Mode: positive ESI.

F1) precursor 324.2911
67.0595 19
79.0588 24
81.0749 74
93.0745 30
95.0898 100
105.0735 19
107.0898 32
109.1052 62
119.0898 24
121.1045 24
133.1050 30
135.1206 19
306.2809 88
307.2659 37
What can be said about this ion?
Best ion formula, uncertain: C20H38NO2+. A better scan would help confirm this. Some main peaks are unassigned, so the spectrum may be mixed. RT = 425 s

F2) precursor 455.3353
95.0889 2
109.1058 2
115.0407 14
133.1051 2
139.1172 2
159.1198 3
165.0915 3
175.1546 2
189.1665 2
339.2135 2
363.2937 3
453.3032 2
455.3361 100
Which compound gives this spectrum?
Best ion formula, uncertain: C24H48NaO6+. Estimated probability 0.58. RT = 429 s.
Assigned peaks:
- 455.3361 C24H48NaO6+ (precursor)
- 189.1665 C14H21+
- 159.1198 C12H15+
- 115.0407 C5H7O3+

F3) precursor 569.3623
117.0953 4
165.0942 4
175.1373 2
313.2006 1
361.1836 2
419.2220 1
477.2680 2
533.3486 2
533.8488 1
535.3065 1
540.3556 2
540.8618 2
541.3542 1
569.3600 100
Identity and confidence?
Losses from the precursor: 2 H2O to 533.3486. Formula: undetermined. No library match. RT = 429 s

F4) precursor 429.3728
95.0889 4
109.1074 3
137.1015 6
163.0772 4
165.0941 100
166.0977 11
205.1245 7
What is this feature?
Ion C29H49O2+, likely [M+H]+ of C29H48O2; structure open. Class: Prenol lipids. Estimated probability 0.83. RT = 438 s.
Chance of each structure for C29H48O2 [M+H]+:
- Cc1c(C)c2c(c(C)c1O)CCC(C)(C=CCC(C)CCCC(C)CCCC(C)C)O2, p=0.19
- Cc1c(C)c2c(c(C)c1O)CCC(C)(CCCC(C)CCCC(C)CCC1CC1C)O2, p=0.05
- C=C(C)C(CCC(C)CCCC(C)C)CCC1(C)CCc2c(C)c(O)c(C)c(C)c2O1, p=0.04
- CCCCCCCCCCCCCC=CCC1(C)CCc2c(C)c(O)c(C)c(C)c2O1, p=0.03
- other, p=0.69
Assigned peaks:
- 205.1245 C13H17O2+
- 165.0941 C10H13O2+

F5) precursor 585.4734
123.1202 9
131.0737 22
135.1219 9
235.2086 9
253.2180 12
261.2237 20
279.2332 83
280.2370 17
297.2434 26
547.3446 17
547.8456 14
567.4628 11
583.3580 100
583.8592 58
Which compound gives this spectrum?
Best ion formula, uncertain: C34H65O7+. A better scan would help confirm this. Some main peaks are unassigned, so the spectrum may be mixed. RT = 439 s

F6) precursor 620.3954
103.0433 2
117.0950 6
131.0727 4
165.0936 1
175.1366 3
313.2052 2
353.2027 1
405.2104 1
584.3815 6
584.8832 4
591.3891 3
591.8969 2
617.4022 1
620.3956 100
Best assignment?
Best ion formula, uncertain: C38H54NO6+. This spectrum alone may not be enough to confirm it. RT = 442 s

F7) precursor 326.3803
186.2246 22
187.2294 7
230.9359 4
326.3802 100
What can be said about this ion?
Tentatively Didecyl-dimethylammonium, CCCCCCCCCC[N+](C)(C)CCCCCCCCCC or a related isomer (C22H48N, [M]+). Class: Organonitrogen compounds. Estimated probability 0.69. RT = 442 s.
Chance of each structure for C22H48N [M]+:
- Didecyl-dimethylammonium, CCCCCCCCCC[N+](C)(C)CCCCCCCCCC, p=0.69
- other, p=0.31
Assigned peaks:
- 326.3802 C22H48N+ (precursor)
- 186.2246 C12H28N+ (loss of C10H20)

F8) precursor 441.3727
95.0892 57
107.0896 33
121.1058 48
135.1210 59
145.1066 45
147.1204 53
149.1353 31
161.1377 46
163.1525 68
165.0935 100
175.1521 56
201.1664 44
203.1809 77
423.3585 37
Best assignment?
Ion formula C30H49O2+; adduct and structure open. A better scan would help confirm this. Some main peaks are unassigned, so the spectrum may be mixed. RT = 447 s

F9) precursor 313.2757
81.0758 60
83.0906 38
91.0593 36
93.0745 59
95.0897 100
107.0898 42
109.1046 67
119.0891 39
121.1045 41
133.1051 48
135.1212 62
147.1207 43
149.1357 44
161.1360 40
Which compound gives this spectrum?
Best ion formula, uncertain: C19H37O3+. A better scan would help confirm this. Some main peaks are unassigned, so the spectrum may be mixed. RT = 465 s

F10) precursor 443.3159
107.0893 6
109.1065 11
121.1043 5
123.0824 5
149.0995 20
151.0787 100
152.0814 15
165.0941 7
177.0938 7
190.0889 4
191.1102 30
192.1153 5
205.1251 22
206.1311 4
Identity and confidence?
Best ion formula, uncertain: C28H43O4+. A better scan would help confirm this. Some main peaks are unassigned, so the spectrum may be mixed. RT = 475 s

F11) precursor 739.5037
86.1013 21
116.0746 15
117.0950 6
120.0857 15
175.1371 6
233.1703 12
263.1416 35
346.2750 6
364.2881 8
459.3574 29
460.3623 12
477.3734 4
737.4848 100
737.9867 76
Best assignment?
Best ion formula, uncertain: C42H67N4O7+. A better scan would help confirm this. RT = 477 s

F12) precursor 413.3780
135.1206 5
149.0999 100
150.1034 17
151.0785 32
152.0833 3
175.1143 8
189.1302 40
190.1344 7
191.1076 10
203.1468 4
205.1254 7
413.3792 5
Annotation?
Best ion formula, uncertain: C29H49O+. A better scan would help confirm this. Some main peaks are unassigned, so the spectrum may be mixed. RT = 485 s

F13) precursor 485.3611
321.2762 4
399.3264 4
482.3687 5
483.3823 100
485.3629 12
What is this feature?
Ion formula C29H50NaO4+; adduct and structure open. Another ion of the same compound would help confirm this. Some main peaks are unassigned, so the spectrum may be mixed. RT = 492 s

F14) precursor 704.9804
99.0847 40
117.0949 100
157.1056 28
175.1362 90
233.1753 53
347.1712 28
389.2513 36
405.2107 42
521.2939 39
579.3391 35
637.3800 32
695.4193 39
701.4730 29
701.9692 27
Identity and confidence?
Formula: undetermined. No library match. RT = 493 s

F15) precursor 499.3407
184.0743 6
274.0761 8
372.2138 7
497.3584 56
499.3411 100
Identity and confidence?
Best ion formula, uncertain: C29H48NaO5+. A better scan would help confirm this. RT = 493 s

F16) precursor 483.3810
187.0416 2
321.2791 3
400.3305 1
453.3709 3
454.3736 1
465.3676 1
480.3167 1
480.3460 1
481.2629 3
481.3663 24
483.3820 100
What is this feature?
Best ion formula, uncertain: C30H52NaO3+. A better scan would help confirm this. RT = 494 s

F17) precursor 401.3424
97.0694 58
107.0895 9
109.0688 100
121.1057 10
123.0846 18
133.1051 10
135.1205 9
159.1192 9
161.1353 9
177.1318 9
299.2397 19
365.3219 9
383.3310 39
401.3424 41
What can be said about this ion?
Ion C27H45O2+, likely [M+H]+ of C27H44O2; structure open. Some main peaks are unassigned, so the spectrum may be mixed. RT = 495 s

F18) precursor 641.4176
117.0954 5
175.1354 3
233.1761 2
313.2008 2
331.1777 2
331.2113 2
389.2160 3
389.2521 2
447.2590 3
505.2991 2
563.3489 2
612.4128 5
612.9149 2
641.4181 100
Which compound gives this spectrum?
Formula: undetermined. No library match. RT = 499 s

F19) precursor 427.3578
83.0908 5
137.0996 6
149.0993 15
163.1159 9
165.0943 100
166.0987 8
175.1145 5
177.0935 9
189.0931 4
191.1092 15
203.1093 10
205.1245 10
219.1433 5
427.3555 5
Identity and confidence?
Ion formula C29H47O2+; adduct and structure open. A better scan would help confirm this. Some main peaks are unassigned, so the spectrum may be mixed. RT = 501 s

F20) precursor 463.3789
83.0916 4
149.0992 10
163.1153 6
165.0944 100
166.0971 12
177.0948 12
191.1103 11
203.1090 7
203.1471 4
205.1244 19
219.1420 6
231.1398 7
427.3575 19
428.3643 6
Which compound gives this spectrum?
Ion formula C29H51O4+; adduct and structure open. Another ion of the same compound would help confirm this. Some main peaks are unassigned, so the spectrum may be mixed. RT = 501 s

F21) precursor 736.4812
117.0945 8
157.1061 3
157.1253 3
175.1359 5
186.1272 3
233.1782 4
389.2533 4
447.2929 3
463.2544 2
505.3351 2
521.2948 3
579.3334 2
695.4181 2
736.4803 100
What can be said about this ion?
Formula: undetermined. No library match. RT = 503 s

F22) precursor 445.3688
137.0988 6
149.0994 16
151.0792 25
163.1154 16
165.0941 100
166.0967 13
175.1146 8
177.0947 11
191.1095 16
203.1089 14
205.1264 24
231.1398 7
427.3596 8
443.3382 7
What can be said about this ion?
Ion formula C29H49O3+; adduct and structure open. A better scan would help confirm this. Estimated probability 0.92. RT = 506 s.
Assigned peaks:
- 427.3596 C29H47O2+ (loss of H2O)
- 231.1398 C15H19O2+
- 203.1089 C13H15O2+
- 191.1095 C12H15O2+
- 175.1146 C12H15O+
- 165.0941 C10H13O2+
- 137.0988 C9H13O+

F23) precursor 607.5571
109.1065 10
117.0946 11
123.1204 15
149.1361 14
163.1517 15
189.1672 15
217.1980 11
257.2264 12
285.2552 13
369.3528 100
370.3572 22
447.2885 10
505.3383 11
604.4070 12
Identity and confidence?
Formula: undetermined. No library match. RT = 508 s

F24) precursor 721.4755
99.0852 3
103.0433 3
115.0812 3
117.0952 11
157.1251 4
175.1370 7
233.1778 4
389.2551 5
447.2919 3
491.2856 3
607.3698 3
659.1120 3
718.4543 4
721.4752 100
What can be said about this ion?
Formula: undetermined. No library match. RT = 513 s

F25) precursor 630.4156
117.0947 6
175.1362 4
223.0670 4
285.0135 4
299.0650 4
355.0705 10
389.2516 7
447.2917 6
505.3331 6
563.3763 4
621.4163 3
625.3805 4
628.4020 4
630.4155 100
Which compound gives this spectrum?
Likely siloxane background ion. A better scan would help confirm this. Estimated probability 0.93. RT = 526 s

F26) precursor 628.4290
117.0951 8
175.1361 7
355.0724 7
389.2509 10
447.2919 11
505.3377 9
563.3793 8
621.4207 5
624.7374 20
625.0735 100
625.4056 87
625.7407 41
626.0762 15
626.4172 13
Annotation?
Likely siloxane background ion. A better scan would help confirm this. Estimated probability 0.93. RT = 528 s

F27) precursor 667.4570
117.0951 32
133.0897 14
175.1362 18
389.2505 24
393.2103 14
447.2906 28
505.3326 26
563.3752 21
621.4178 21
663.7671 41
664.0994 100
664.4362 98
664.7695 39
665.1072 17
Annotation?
Losses from the precursor: C2H6O to 621.4178. Formula: undetermined. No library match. RT = 538 s

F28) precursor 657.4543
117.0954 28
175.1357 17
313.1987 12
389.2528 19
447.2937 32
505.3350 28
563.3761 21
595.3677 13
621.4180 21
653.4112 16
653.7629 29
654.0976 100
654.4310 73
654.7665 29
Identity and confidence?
Best ion formula, uncertain: C34H66NaO10+. This spectrum alone may not be enough to confirm it. Some main peaks are unassigned, so the spectrum may be mixed. RT = 548 s

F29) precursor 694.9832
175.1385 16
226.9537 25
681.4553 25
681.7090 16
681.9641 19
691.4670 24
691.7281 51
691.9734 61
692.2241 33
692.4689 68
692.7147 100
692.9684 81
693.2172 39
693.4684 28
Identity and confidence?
Likely inorganic or metal-containing ion. A better scan would help confirm this. Estimated probability 0.77. RT = 691 s

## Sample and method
Organism: Mus musculus
Instrument: impact
Time: day 49 post-infection
Treatment: Trypanosoma cruzi infection (CL+Luc)
Material: feces
Method: LC-MS C18 positive ESI, maXis Impact
Latitude and longitude as deposited: 32.84 N, 117.26 W
Infection phase: post
Health: Chagas disease (infected)
Extract: 50% methanol
